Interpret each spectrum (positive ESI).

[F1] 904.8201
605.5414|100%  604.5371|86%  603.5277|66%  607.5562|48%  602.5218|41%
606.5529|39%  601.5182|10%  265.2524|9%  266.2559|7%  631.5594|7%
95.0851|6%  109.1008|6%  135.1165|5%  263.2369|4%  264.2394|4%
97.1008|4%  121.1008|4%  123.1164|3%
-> Composition C57H108NO6+; not identified further. The selected precursor is its M+2 isotope peak. RT 28.4 min.

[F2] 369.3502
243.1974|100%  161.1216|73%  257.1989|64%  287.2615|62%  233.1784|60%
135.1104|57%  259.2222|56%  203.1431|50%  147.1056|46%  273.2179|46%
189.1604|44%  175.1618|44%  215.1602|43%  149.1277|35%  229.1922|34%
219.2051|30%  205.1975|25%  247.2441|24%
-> Ion formula probably C27H45+. This scan alone may not settle the call. Some main peaks are unassigned, so the spectrum may be mixed. RT 28.4 min.

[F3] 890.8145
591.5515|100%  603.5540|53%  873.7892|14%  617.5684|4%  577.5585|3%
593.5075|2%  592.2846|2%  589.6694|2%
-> Composition C56H108NO6+; not identified further. This scan alone may not settle the call. RT 28.4 min.

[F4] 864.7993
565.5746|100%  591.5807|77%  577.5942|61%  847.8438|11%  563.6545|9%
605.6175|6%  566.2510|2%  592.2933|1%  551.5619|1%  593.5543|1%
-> Composition C54H106NO6+; not identified further. This scan alone may not settle the call. RT 28.4 min.

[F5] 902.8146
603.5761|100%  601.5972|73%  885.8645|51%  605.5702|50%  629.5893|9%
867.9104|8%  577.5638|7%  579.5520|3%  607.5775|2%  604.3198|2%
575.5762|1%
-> Ion formula probably C57H108NO6+. RT 28.4 min.

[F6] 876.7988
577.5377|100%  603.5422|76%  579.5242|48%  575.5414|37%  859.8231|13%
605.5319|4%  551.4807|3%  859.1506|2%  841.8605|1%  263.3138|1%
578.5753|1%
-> Composition C55H106NO6+; not identified further. This scan alone may not settle the call. RT 28.4 min.

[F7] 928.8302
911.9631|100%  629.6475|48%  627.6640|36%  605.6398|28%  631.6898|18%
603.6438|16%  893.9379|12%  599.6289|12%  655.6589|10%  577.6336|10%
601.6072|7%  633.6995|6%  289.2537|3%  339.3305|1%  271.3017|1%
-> Composition C59H110NO6+; not identified further. This scan alone may not settle the call. RT 28.4 min.

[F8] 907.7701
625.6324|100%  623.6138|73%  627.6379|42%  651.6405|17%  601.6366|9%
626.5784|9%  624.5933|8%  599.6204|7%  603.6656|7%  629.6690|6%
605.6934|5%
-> Composition C57H104NaO6+; not identified further. This scan alone may not settle the call. RT 28.5 min.

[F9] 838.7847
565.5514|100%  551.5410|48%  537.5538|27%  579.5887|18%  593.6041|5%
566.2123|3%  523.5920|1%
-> Composition C52H104NO6+; not identified further. This scan alone may not settle the call. RT 28.5 min.

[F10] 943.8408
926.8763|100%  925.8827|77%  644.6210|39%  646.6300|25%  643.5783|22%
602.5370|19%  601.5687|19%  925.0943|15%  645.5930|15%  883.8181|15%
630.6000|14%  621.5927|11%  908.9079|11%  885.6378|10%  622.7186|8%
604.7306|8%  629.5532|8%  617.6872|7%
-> Ion formula probably C59H111N2O6+. Another ion of the same compound would help confirm this. RT 28.5 min.

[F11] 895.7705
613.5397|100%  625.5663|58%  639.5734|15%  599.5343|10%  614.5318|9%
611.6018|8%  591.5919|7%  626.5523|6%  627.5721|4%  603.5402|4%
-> Likely formula C56H104O6 ([M+Na]+, ion C56H104NaO6+). Class: Glycerolipids. This scan alone may not settle the call. RT 28.5 min.
Assigned peaks: 613.5397 C37H73O6+; 599.5343 C38H72NaO3+

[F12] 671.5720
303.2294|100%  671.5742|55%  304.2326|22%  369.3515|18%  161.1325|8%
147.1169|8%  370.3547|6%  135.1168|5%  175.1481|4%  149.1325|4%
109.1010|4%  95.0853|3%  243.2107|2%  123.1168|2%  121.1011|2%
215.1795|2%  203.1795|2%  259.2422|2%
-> Tentatively the lipid CE 18:2 (C45H76O2, [M+Na]+). RT 28.5 min.
Assigned peaks: 671.5742 C45H76NaO2+ precursor; 369.3515 C27H45+; 303.2294 C18H32NaO2+; 175.1481 C13H19+; 161.1325 C12H17+; 149.1325 C11H17+; 147.1169 C11H15+; 135.1168 C10H15+

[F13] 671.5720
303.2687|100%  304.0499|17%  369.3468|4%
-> Tentatively the lipid CE 18:2 (C45H76O2, [M+Na]+). This scan alone may not settle the call. RT 28.5 min.
Assigned peaks: 303.2687 C21H35O+

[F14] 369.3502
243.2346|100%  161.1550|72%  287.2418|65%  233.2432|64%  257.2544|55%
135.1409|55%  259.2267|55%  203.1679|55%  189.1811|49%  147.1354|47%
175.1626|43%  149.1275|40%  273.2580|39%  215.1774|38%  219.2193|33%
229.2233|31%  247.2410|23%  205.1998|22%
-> Composition C27H45+; not identified further. This scan alone may not settle the call. Some main peaks are unassigned, so the spectrum may be mixed. RT 28.6 min.

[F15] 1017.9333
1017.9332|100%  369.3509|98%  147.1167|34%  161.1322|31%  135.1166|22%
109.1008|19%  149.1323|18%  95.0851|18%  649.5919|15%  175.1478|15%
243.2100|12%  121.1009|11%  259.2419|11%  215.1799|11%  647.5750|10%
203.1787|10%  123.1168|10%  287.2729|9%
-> Small ions: 161.1322 C12H17+, 149.1323 C11H17+, 147.1167 C11H15+, 135.1166 C10H15+, 123.1168 C9H15+, 121.1009 C9H13+, 109.1008 C8H13+, 95.0851 C7H11+. Formula: undetermined. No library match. RT 28.6 min.

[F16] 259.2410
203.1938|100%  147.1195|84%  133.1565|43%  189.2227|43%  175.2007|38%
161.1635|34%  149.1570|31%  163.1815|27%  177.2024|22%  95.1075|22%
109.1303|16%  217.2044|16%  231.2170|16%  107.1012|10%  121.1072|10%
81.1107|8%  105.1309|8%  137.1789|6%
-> Composition C19H31+; not identified further. This scan alone may not settle the call. Some main peaks are unassigned, so the spectrum may be mixed. RT 28.7 min.

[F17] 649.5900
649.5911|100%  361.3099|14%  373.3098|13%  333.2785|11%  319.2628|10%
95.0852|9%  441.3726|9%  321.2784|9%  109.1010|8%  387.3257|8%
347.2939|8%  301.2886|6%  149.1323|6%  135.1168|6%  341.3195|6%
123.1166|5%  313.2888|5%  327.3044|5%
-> Ion formula probably C45H77O2+. RT 28.7 min.
Assigned peaks: 649.5911 C45H77O2+ precursor; 441.3726 C30H49O2+; 387.3257 C26H43O2+; 373.3098 C25H41O2+; 361.3099 C24H41O2+; 347.2939 C23H39O2+; 341.3195 C25H41+; 333.2785 C22H37O2+; 327.3044 C24H39+; 321.2784 C21H37O2+; 319.2628 C21H35O2+; 313.2888 C23H37+; 301.2886 C22H37+; 149.1323 C11H17+; 135.1168 C10H15+; 123.1166 C9H15+; 109.1010 C8H13+; 95.0852 C7H11+

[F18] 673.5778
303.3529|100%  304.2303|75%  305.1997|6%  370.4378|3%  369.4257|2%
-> Ion formula probably C45H76NaO2+. The selected precursor is its M+2 isotope peak. RT 28.7 min.

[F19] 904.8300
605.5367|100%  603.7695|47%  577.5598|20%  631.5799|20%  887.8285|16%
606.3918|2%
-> Ion formula probably C57H110NO6+. RT 28.8 min.
Assigned peaks: 887.8285 C57H109NO5+•; 605.5367 C38H71NO4+•

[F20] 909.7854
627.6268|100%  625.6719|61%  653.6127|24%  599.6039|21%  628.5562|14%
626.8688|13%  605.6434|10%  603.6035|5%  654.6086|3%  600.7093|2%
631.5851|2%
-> Composition C57H106NaO6+; not identified further. This scan alone may not settle the call. RT 28.8 min.

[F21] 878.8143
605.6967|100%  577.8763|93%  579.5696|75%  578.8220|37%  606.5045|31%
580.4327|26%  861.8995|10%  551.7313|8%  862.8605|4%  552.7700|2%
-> Likely formula C55H104O6 ([M+NH4]+, ion C55H108NO6+). Some main peaks are unassigned, so the spectrum may be mixed. RT 28.8 min.

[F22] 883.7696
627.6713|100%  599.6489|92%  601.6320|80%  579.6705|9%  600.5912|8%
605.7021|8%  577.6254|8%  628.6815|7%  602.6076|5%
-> Composition C55H104NaO6+; not identified further. This scan alone may not settle the call. RT 28.8 min.

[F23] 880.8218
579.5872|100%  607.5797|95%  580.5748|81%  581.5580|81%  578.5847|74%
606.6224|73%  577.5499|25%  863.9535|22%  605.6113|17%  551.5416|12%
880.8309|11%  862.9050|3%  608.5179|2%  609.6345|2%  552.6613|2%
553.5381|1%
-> Composition C55H108NO6+; not identified further. The selected precursor is its M+2 isotope peak. RT 29.0 min.

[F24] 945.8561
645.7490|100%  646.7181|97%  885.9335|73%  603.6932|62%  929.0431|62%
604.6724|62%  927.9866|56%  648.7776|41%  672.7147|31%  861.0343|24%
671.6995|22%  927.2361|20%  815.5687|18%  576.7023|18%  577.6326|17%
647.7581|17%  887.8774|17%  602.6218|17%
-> Ion formula probably C59H113N2O6+. Another ion of the same compound would help confirm this. RT 29.0 min.

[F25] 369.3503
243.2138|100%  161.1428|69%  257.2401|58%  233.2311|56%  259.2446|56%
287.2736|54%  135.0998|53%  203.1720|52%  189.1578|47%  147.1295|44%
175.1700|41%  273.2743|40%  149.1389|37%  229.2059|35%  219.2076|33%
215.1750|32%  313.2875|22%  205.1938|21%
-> Ion formula probably C27H45+. This scan alone may not settle the call. Some main peaks are unassigned, so the spectrum may be mixed. RT 29.0 min.

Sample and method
MS platform: LTQ Velos ETD
Study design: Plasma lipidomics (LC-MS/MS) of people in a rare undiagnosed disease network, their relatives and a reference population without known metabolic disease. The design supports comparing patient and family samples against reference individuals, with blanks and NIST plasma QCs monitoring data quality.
Run type: pooled QC
Method: LC-MS/MS lipidomics positive mode
Data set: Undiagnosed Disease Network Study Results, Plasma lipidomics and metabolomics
